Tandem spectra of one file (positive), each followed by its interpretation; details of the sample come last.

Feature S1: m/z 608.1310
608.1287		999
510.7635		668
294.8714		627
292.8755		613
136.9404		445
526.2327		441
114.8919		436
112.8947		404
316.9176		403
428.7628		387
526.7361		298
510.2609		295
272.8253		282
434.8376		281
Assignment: Likely inorganic or metal-containing ion. (p = 0.80). RT 0.4 min.

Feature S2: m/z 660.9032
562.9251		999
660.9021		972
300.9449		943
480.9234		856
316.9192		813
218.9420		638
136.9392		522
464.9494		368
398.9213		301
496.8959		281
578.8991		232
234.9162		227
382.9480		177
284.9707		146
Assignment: Likely inorganic or metal-containing ion. (p = 0.80). RT 0.4 min.

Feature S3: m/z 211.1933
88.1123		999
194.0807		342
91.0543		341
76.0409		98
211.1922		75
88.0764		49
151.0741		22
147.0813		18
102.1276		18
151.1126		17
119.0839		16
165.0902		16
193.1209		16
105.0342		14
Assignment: Low-mass fragments fit 88.1123 C5H14N+. No formula scored well. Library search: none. RT 0.3 min.

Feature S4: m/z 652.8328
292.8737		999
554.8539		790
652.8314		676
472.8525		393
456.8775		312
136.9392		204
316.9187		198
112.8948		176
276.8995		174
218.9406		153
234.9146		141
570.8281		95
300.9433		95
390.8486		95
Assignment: Likely inorganic or metal-containing ion. (p = 0.80). RT 0.4 min.

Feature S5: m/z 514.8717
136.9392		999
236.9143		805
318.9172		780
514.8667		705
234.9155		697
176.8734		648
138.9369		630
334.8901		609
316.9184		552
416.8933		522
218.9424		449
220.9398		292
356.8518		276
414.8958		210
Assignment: Likely inorganic or metal-containing ion. (p = 0.80). RT 0.5 min.

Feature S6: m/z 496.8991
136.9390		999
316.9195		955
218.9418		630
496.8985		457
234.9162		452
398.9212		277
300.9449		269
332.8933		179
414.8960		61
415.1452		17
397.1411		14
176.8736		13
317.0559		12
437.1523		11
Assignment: Likely inorganic or metal-containing ion. (p = 0.80). RT 0.5 min.

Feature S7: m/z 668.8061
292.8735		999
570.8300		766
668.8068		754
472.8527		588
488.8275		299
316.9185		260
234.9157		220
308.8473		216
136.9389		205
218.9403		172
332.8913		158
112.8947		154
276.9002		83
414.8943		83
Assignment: Likely inorganic or metal-containing ion. (p = 0.80). RT 0.4 min.

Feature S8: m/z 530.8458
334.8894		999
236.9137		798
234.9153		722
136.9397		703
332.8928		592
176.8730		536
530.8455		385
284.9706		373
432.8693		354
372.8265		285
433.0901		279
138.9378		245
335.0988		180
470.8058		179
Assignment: Likely inorganic or metal-containing ion. (p = 0.80). RT 0.5 min.

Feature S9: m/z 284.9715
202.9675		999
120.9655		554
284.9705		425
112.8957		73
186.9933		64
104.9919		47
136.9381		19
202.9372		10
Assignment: Likely inorganic or metal-containing ion. (p = 0.80). RT 0.4 min.

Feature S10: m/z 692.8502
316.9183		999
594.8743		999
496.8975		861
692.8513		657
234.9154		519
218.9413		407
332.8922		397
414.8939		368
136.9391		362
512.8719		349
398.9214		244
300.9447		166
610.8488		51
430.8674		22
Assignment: Likely inorganic or metal-containing ion. (p = 0.80). RT 0.4 min.

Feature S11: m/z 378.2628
100.1121		999 = C6H14N+
378.2619		294 = C22H36NO4+ precursor
257.9665		275
256.9635		220
214.9526		108
83.0868		95
320.9374		46
274.9724		42
319.0188		36
215.1252		33
275.9752		32
275.0118		31
98.9752		31
88.0749		28
Assignment: Likely formula C22H35NO4 ([M+H]+, ion C22H36NO4+). Class: Benzene and substituted derivatives. (p = 0.83). RT 0.1 min.
Chance of each structure for C22H35NO4 [M+H]+: CCCCCCCCOC(=O)c1ccccc1C(=O)OCCN(CC)CC: 16%; none of these: 84%

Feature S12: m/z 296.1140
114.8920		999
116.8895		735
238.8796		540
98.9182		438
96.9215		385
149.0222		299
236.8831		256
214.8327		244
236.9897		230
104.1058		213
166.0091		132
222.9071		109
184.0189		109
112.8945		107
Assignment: Low-mass fragments fit 104.1058 C5H14NO+. No formula scored well. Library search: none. RT 0.4 min.

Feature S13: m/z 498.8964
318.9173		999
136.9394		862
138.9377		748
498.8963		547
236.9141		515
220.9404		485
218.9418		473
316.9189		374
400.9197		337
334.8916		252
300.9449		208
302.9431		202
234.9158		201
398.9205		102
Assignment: Likely inorganic or metal-containing ion. (p = 0.80). RT 0.4 min.

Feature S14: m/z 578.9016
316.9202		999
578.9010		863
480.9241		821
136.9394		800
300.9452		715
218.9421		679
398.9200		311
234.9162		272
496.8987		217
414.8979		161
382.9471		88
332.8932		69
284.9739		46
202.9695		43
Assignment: Likely inorganic or metal-containing ion. (p = 0.80). RT 0.5 min.

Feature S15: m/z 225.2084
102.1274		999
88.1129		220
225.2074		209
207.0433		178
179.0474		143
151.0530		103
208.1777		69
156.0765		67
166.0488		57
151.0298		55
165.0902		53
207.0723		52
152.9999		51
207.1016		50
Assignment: Low-mass fragments fit 102.1274 C6H16N+, 88.1129 C5H14N+. No formula scored well. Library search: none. RT 0.4 min.

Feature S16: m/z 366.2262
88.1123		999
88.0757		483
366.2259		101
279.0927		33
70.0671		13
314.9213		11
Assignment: Formula candidates: C20H32NO5+ 0.52. Assuming C20H32NO5+: fragment formulas: 88.1123 C5H14N+, 88.0757 C4H10NO+. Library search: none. RT 0.1 min.

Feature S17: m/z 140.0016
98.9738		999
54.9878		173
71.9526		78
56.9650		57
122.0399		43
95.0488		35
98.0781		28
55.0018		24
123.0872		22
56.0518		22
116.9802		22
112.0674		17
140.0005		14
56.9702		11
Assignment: Likely inorganic or metal-containing ion. (p = 0.80). RT 0.1 min.

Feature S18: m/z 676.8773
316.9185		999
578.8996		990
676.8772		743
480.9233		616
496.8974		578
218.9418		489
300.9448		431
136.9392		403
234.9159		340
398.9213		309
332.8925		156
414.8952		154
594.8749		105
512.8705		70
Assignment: Likely inorganic or metal-containing ion. (p = 0.80). RT 0.4 min.

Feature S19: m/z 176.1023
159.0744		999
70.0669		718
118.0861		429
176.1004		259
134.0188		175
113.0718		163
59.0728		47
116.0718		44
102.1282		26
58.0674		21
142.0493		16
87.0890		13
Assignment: Composition C6H14N3O3+; not identified further. This scan alone may not settle the call. RT 0.4 min.

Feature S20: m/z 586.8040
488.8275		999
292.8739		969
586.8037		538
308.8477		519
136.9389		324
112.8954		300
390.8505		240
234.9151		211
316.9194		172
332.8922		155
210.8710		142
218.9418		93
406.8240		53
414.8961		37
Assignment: Likely inorganic or metal-containing ion. (p = 0.80). RT 0.4 min.

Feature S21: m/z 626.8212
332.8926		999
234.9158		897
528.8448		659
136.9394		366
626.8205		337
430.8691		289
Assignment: Likely inorganic or metal-containing ion. (p = 0.80). RT 0.4 min.

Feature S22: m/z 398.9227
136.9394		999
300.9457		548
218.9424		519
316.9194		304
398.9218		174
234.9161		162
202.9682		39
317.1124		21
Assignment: Likely inorganic or metal-containing ion. (p = 0.80). RT 0.5 min.

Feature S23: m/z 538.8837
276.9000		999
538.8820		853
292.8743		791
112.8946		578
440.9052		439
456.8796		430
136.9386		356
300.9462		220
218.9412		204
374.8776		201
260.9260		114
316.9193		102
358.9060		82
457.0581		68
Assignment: Likely inorganic or metal-containing ion. (p = 0.80). RT 0.4 min.

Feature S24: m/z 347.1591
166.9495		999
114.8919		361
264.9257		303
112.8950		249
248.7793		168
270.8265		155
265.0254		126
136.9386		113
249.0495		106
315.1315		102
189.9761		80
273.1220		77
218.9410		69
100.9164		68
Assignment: Best ion formula, uncertain: C18H23N2O5+. The call may need more than this one scan. Much of the strong signal is not assigned to this ion. RT 0.4 min.

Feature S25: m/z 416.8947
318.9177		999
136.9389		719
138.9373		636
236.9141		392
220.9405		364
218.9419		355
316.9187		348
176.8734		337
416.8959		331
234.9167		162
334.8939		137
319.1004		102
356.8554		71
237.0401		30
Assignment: Likely inorganic or metal-containing ion. (p = 0.80). RT 0.5 min.

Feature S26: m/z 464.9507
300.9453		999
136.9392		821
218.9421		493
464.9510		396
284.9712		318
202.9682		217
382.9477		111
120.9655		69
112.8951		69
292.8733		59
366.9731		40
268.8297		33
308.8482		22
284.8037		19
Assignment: Likely inorganic or metal-containing ion. (p = 0.80). RT 0.4 min.

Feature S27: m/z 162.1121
162.1117		999 = C7H16NO3+ precursor
103.0390		140 = C4H7O3+
60.0830		101
85.0291		90 = C4H5O2+
102.0914		75 = C5H12NO+
58.0666		38
57.0354		16
59.0754		14
80.9503		7
120.9649		6
60.0466		5
Assignment: Composition C7H16NO3+; not identified further. This scan alone may not settle the call. (p = 0.97). RT 0.4 min.

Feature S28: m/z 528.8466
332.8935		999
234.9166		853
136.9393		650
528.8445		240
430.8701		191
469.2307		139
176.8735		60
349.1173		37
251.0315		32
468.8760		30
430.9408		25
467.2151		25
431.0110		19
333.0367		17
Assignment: Likely inorganic or metal-containing ion. (p = 0.80). RT 0.5 min.

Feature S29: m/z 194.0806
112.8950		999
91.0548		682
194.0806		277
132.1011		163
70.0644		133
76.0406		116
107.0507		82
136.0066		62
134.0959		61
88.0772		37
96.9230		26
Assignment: Composition C10H12NO3+; not identified further. RT 0.4 min.

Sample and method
Sample origin: Ovis aries
Study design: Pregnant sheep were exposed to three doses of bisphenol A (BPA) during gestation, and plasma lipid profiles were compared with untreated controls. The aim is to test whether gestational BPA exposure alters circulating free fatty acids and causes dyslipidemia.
Material: plasma
Dose: medium
Treatment: gestational BPA
Title: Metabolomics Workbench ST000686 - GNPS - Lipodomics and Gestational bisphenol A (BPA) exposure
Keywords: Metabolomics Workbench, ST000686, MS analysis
